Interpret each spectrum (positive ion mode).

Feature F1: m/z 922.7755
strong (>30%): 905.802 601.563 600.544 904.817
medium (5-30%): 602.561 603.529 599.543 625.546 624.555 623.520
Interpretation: Ion formula C59H102NO6+; adduct and structure open. What was isolated is the M+2 isotope of that ion. tR 26.9 min.

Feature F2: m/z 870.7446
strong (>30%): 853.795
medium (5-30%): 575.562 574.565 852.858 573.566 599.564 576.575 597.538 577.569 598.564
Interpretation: Ion formula C55H98NO6+; adduct and structure open. What was isolated is the M+2 isotope of that ion. tR 26.6 min.

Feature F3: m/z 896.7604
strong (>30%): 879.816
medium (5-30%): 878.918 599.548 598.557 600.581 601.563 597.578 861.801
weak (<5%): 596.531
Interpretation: Best ion formula, uncertain: C57H100NO6+. What was isolated is the M+2 isotope of that ion. tR 26.5 min.

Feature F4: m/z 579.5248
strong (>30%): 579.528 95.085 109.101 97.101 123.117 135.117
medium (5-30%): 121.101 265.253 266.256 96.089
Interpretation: Small ions: 135.117 C10H15+, 123.117 C9H15+, 121.101 C9H13+, 109.101 C8H13+, 97.101 C7H13+, 95.085 C7H11+. Formula candidates: C39H67N2O+ (68% of fragment height). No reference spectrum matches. tR 28.2 min.

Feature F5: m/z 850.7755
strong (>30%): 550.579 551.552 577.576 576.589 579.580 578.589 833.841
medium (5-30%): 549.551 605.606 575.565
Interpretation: Ion formula C53H102NO6+; adduct and structure open. What was isolated is the M+2 isotope of that ion. tR 27.7 min.

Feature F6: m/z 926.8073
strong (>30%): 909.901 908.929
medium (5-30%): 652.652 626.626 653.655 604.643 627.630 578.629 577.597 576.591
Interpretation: Ion formula C59H106NO6+; adduct and structure open. What was isolated is the M+2 isotope of that ion. tR 27.6 min.

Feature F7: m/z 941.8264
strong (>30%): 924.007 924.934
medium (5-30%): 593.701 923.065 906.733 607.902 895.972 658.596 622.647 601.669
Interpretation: Ion formula C59H109N2O6+; adduct and structure open. Another ion of the same compound would help confirm this. tR 27.8 min.

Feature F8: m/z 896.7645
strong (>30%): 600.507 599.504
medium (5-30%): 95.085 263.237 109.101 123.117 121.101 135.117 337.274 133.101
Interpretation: Best ion formula, uncertain: C57H102NO6+. tR 26.8 min.
Peak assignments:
- 95.085 = C7H11+
- 109.101 = C8H13+
- 121.101 = C9H13+
- 123.117 = C9H15+
- 133.101 = C10H13+
- 135.117 = C10H15+
- 263.237 = C18H31O+
- 337.274 = C21H37O3+
- 599.504 = C39H67O4+

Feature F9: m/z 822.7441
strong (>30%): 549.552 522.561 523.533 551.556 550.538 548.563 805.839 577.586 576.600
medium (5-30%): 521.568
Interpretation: Ion formula C51H98NO6+; adduct and structure open. What was isolated is the M+2 isotope of that ion. tR 27.2 min.

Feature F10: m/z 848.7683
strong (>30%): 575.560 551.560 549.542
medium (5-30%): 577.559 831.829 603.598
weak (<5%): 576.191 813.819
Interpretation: Ion formula C53H102NO6+; adduct and structure open. This scan alone may not settle the call. tR 27.8 min.

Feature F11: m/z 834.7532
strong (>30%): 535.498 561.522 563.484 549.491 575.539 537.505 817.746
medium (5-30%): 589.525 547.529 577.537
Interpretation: Best ion formula, uncertain: C52H100NO6+. tR 27.4 min.

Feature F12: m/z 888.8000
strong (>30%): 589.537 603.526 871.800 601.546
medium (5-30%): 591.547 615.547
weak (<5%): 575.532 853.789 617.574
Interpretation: Best ion formula, uncertain: C56H106NO6+. This scan alone may not settle the call. tR 27.9 min.

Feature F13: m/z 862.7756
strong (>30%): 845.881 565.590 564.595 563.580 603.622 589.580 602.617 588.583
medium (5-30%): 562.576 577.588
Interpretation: Best ion formula, uncertain: C54H102NO6+. What was isolated is the M+2 isotope of that ion. tR 27.5 min.

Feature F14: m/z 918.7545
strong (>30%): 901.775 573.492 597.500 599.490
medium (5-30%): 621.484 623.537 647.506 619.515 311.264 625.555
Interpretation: Ion formula C59H100NO6+; adduct and structure open. tR 26.5 min.

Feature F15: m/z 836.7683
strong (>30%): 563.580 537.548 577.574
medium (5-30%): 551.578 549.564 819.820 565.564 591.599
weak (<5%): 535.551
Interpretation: Best ion formula, uncertain: C52H102NO6+. This scan alone may not settle the call. tR 28.0 min.

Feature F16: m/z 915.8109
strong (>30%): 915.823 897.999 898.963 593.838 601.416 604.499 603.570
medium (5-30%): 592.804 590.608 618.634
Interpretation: Best ion formula, uncertain: C57H107N2O6+. Another ion of the same compound would help confirm this. tR 27.8 min.

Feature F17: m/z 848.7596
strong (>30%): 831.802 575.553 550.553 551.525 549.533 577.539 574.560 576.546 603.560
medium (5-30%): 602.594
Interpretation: Best ion formula, uncertain: C53H100NO6+. What was isolated is the M+2 isotope of that ion. tR 27.2 min.

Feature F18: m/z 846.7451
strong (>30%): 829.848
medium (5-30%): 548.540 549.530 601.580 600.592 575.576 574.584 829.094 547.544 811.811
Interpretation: Ion formula C53H98NO6+; adduct and structure open. What was isolated is the M+2 isotope of that ion. tR 26.8 min.

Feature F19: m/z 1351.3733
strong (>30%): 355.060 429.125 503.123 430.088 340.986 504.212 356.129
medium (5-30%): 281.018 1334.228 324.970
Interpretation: Likely siloxane background ion. This scan alone may not settle the call. (p = 0.93). tR 26.4 min.

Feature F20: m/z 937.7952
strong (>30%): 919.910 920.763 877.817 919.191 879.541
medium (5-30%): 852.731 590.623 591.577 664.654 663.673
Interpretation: Best ion formula, uncertain: C59H105N2O6+. Another ion of the same compound would help confirm this. tR 27.1 min.

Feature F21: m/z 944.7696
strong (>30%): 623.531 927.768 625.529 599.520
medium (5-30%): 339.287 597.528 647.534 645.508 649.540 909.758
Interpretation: Best ion formula, uncertain: C61H102NO6+. This scan alone may not settle the call. (p = 0.83). tR 26.7 min.
Peak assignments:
- 597.528 = C43H67N+•
- 599.520 = C43H67O+
- 645.508 = C40H69O6+
- 649.540 = C40H73O6+
- 927.768 = C61H101NO5+•

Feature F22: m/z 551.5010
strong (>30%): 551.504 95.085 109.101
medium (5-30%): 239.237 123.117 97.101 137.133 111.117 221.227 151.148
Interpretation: Ion formula C35H67O4+; adduct and structure open. Likely class: Glycerolipids. (p = 1.00). tR 27.9 min.
Peak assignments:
- 95.085 = C7H11+
- 97.101 = C7H13+
- 109.101 = C8H13+
- 111.117 = C8H15+
- 123.117 = C9H15+
- 137.133 = C10H17+
- 151.148 = C11H19+
- 221.227 = C16H29+
- 239.237 = C16H31O+
- 551.504 = C35H67O4+ precursor

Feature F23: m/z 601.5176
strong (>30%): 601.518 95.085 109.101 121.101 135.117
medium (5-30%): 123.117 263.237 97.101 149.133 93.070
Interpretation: Likely formula C39H70O5 ([M+H-H2O]+, ion C39H69O4+). (p = 0.85). tR 27.3 min.
Peak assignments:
- 93.070 = C7H9+
- 95.085 = C7H11+
- 97.101 = C7H13+
- 109.101 = C8H13+
- 121.101 = C9H13+
- 123.117 = C9H15+
- 135.117 = C10H15+
- 149.133 = C11H17+
- 263.237 = C18H31O+
- 601.518 = C39H69O4+ precursor

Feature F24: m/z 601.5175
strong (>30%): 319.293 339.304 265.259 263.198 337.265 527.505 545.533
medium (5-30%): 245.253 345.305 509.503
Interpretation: Best ion formula, uncertain: C39H69O4+. This scan alone may not settle the call. tR 27.9 min.

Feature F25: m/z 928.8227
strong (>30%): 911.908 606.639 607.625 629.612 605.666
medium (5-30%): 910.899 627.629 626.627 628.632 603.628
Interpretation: Ion formula C59H108NO6+; adduct and structure open. What was isolated is the M+2 isotope of that ion. tR 28.1 min.

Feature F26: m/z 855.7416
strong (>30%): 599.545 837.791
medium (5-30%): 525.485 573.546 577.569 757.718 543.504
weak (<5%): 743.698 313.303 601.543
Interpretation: Best ion formula, uncertain: C55H99O6+. This scan alone may not settle the call. tR 27.4 min.

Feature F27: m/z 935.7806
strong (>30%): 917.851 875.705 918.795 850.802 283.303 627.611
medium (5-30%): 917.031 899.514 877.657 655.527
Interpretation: Best ion formula, uncertain: C59H103N2O6+. Another ion of the same compound would help confirm this. tR 26.5 min.

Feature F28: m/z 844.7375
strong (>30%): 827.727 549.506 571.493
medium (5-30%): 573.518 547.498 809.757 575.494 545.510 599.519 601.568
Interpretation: Best ion formula, uncertain: C53H98NO6+. tR 27.0 min.

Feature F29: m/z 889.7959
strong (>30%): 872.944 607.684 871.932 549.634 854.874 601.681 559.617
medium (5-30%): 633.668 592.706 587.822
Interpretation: Best ion formula, uncertain: C55H105N2O6+. Another ion of the same compound would help confirm this. tR 27.8 min.

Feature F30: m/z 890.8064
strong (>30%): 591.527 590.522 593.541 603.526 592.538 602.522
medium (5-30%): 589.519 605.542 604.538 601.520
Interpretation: Best ion formula, uncertain: C56H106NO6+. What was isolated is the M+2 isotope of that ion. tR 28.0 min.

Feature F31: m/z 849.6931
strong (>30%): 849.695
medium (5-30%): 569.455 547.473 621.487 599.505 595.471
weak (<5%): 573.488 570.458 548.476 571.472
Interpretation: Best ion formula, uncertain: C53H94NaO6+. tR 26.8 min.
Peak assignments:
- 547.473 = C35H63O4+
- 573.488 = C37H65O4+
- 599.505 = C39H67O4+
- 621.487 = C39H66NaO4+
- 849.695 = C53H94NaO6+ precursor

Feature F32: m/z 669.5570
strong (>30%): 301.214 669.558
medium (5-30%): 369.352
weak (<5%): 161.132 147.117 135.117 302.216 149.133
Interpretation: Tentatively the lipid CE 18:3 (C45H74O2, [M+Na]+). (p = 0.55). tR 28.0 min.
Peak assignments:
- 161.132 = C12H17+
- 301.214 = C18H30NaO2+
- 369.352 = C27H45+
- 669.558 = C45H74NaO2+ precursor

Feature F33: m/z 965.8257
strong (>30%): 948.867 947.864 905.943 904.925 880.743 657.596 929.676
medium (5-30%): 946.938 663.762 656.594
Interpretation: Ion formula C61H109N2O6+; adduct and structure open. Another ion of the same compound would help confirm this. tR 27.6 min.

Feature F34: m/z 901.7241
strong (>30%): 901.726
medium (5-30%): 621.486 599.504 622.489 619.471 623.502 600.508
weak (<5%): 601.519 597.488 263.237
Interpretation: Best ion formula, uncertain: C57H98NaO6+. tR 26.9 min.
Peak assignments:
- 263.237 = C18H31O+
- 597.488 = C39H65O4+
- 599.504 = C39H67O4+
- 601.519 = C39H69O4+
- 901.726 = C57H98NaO6+ precursor

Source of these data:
Instrument: LTQ Velos ETD
Study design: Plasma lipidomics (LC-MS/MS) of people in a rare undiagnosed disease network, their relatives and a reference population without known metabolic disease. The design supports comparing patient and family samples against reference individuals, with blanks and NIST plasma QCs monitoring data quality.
Method: LC-MS/MS lipidomics positive mode
Run type: pooled QC
Project: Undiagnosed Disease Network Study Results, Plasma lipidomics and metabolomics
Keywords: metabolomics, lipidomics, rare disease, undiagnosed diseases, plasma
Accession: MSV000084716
